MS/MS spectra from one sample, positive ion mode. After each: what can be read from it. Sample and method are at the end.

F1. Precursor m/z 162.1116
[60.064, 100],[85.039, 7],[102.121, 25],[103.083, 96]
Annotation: Ion formula probably C7H16NO3+. This scan alone may not settle the call. Much of the strong signal is not assigned to this ion. RT = 2.1 min

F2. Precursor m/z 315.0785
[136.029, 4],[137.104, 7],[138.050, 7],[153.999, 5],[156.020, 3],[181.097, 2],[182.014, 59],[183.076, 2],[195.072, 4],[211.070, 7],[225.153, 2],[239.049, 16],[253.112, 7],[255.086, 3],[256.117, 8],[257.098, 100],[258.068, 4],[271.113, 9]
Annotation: Ion formula probably C10H16N2NaO8+. This scan alone may not settle the call. Much of the strong signal is not assigned to this ion. RT = 2.1 min

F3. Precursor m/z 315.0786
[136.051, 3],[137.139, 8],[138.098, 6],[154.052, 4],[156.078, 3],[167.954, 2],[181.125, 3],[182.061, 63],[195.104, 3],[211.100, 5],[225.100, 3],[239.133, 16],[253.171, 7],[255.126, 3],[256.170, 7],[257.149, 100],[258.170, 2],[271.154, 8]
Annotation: Ion formula probably C10H16N2NaO8+. This scan alone may not settle the call. Much of the strong signal is not assigned to this ion. RT = 2.1 min

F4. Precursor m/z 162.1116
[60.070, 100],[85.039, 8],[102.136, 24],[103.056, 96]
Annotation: Ion formula probably C7H16NO3+. This scan alone may not settle the call. Much of the strong signal is not assigned to this ion. RT = 2.1 min

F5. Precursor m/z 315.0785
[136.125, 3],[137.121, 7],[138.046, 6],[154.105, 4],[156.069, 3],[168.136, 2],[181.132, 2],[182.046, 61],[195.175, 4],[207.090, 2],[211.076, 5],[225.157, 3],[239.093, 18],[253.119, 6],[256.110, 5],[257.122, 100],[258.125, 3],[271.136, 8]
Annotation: Ion formula probably C10H16N2NaO8+. This scan alone may not settle the call. Much of the strong signal is not assigned to this ion. RT = 2.1 min

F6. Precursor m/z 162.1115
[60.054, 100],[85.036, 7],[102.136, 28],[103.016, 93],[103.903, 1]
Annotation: Ion formula probably C7H16NO3+. This scan alone may not settle the call. Much of the strong signal is not assigned to this ion. RT = 2.1 min

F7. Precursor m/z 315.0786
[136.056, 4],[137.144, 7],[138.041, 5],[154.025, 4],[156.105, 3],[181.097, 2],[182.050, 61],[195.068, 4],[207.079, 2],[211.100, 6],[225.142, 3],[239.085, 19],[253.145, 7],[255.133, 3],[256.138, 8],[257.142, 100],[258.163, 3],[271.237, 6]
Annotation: Ion formula probably C10H16N2NaO8+. This scan alone may not settle the call. Much of the strong signal is not assigned to this ion. RT = 2.1 min

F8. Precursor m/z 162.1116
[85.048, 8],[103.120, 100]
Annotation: Ion formula probably C7H16NO3+. This scan alone may not settle the call. Much of the strong signal is not assigned to this ion. RT = 2.1 min

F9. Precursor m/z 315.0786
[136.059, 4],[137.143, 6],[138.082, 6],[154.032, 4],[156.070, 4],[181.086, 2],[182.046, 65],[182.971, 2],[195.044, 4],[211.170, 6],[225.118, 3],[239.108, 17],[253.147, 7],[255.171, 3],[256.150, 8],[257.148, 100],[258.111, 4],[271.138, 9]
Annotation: Ion formula probably C10H16N2NaO8+. This scan alone may not settle the call. Much of the strong signal is not assigned to this ion. RT = 2.1 min

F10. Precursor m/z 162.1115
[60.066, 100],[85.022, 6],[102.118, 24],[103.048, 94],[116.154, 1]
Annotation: Ion formula probably C7H16NO3+. This scan alone may not settle the call. Much of the strong signal is not assigned to this ion. RT = 2.1 min

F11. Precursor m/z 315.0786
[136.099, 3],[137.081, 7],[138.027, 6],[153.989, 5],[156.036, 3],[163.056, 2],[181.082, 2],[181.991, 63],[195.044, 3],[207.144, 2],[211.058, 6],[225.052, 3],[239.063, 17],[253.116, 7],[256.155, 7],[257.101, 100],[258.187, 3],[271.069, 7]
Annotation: Ion formula probably C10H16N2NaO8+. This scan alone may not settle the call. Much of the strong signal is not assigned to this ion. RT = 2.2 min

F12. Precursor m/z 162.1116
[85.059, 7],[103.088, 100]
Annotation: Ion formula probably C7H16NO3+. This scan alone may not settle the call. Much of the strong signal is not assigned to this ion. RT = 2.2 min

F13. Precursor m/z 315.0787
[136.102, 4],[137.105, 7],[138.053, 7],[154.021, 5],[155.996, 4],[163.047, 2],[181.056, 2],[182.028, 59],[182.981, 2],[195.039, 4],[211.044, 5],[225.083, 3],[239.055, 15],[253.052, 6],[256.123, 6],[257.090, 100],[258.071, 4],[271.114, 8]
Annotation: Ion formula probably C10H16N2NaO8+. This scan alone may not settle the call. Much of the strong signal is not assigned to this ion. RT = 2.2 min

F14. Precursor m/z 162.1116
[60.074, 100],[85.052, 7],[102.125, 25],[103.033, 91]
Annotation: Ion formula probably C7H16NO3+. This scan alone may not settle the call. Much of the strong signal is not assigned to this ion. RT = 2.2 min

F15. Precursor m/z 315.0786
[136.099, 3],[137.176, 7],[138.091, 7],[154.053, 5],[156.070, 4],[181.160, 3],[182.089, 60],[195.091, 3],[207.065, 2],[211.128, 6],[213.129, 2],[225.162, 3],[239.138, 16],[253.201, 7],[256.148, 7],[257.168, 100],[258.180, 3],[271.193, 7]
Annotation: Ion formula probably C10H16N2NaO8+. This scan alone may not settle the call. Much of the strong signal is not assigned to this ion. RT = 2.2 min

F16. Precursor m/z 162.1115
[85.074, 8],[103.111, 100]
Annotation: Composition C7H16NO3+; not identified further. This scan alone may not settle the call. RT = 2.2 min.
Annotated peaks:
103.111 C6H15O+ (loss of CHNO2)

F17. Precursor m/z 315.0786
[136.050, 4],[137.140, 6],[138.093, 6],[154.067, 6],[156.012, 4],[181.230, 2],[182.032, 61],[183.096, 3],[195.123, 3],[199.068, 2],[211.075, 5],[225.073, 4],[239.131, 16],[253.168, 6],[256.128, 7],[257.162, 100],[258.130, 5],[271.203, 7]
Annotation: Ion formula probably C10H16N2NaO8+. This scan alone may not settle the call. Much of the strong signal is not assigned to this ion. RT = 2.2 min

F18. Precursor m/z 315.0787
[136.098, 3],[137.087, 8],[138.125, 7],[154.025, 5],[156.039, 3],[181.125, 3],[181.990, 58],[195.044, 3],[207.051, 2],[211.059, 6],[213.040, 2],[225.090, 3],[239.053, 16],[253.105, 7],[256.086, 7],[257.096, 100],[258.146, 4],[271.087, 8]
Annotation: Ion formula probably C10H16N2NaO8+. This scan alone may not settle the call. Much of the strong signal is not assigned to this ion. RT = 2.2 min

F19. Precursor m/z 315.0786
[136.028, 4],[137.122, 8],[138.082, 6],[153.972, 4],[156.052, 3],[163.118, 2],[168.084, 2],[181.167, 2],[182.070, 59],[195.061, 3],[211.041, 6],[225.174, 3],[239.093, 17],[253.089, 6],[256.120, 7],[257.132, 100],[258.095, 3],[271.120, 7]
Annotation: Ion formula probably C10H16N2NaO8+. This scan alone may not settle the call. Much of the strong signal is not assigned to this ion. RT = 2.2 min

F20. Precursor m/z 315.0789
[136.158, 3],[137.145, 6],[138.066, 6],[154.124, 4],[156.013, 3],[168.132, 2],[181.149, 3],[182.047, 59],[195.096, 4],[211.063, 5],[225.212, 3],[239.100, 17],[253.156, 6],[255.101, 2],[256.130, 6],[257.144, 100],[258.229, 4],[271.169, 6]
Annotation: Ion formula probably C10H16N2NaO8+. This scan alone may not settle the call. Much of the strong signal is not assigned to this ion. RT = 2.2 min

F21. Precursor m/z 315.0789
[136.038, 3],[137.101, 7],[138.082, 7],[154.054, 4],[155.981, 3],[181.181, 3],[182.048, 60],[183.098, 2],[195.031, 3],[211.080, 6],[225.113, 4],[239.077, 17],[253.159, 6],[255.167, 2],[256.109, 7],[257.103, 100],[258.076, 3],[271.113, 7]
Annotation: Ion formula probably C10H16N2NaO8+. Much of the strong signal is not assigned to this ion. RT = 2.3 min

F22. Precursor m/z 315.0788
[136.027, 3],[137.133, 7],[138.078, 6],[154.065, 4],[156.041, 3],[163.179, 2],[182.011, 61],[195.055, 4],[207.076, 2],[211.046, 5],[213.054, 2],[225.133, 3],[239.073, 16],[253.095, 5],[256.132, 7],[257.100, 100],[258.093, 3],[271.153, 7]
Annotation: Ion formula probably C10H16N2NaO8+. This scan alone may not settle the call. Much of the strong signal is not assigned to this ion. RT = 2.3 min

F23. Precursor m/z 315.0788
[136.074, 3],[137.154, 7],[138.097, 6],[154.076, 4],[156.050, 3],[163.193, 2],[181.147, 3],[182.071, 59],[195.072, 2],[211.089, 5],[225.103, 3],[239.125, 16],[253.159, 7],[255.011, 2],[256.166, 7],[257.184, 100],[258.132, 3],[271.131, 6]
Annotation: Ion formula probably C10H16N2NaO8+. This scan alone may not settle the call. Much of the strong signal is not assigned to this ion. RT = 2.3 min

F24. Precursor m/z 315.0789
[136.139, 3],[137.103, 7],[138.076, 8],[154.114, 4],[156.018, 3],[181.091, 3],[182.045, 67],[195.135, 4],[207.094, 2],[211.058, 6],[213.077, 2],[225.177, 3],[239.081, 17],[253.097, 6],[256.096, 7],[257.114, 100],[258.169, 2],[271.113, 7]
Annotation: Ion formula probably C10H16N2NaO8+. This scan alone may not settle the call. Much of the strong signal is not assigned to this ion. RT = 2.3 min

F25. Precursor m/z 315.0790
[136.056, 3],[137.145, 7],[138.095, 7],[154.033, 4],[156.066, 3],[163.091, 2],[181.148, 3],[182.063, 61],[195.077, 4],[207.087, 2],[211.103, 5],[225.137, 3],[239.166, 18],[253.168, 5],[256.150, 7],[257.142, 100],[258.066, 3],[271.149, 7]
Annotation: Ion formula probably C10H16N2NaO8+. This scan alone may not settle the call. Much of the strong signal is not assigned to this ion. RT = 2.3 min

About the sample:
Sample origin: Homo sapiens
Mass spectrometer: LTQ Orbitrap Velos (Thermo Scientific)
Preparation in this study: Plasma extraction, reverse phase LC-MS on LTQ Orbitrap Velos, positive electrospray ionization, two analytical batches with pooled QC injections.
Study design: Untargeted metabolomics of maternal plasma to study metabolic changes across the three trimesters of pregnancy. Runs are individual plasma samples and pooled QC injections acquired in two batches in positive mode.
Material: maternal plasma
Project: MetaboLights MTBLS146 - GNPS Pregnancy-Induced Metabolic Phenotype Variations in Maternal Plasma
Tags: Homo sapiens
